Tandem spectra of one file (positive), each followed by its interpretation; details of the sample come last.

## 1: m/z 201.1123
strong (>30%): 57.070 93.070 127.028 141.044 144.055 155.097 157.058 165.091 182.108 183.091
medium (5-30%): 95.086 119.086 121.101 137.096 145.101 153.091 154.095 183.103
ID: Tentative composition C10H17O4+. It comes off at 8.1 min.

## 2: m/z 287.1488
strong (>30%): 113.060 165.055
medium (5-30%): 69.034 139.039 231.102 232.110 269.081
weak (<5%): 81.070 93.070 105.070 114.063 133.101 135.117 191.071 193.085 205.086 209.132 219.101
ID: Tentatively C=C(C)C(=O)OCCOCCOCCOC(=O)C(=C)C (C14H22O6, [M+H]+). Likely class: Carboxylic acids and derivatives. It comes off at 8.1 min.
Structure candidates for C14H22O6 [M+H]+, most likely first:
  C=C(C)C(=O)OCCOCCOCCOC(=O)C(=C)C, p=0.68
  not listed, p=0.32
Assigned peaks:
  69.034 = C4H5O+
  113.060 = C6H9O2+
  133.101 = C10H13+
  139.039 = C7H7O3+

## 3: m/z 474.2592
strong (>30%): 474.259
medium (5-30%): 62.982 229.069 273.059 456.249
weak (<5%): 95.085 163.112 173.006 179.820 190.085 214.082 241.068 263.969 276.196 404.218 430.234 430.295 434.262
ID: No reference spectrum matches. No confident formula. Losses from the precursor: H2O to 456.249. Fragments with one fitting formula: 163.112 C11H15O+, 95.085 C7H11+. It comes off at 8.1 min.

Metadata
Instrument: Q Exactive
Preparation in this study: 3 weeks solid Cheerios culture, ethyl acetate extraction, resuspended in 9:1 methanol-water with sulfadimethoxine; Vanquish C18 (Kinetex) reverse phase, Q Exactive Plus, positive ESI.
Sample: run type: medium control; material: fungal culture extract; time: 3 weeks; extract: ethyl acetate; method: C18 reverse phase, positive ESI, Q Exactive
Dataset: Chemical and Genetic Fungal Diversity
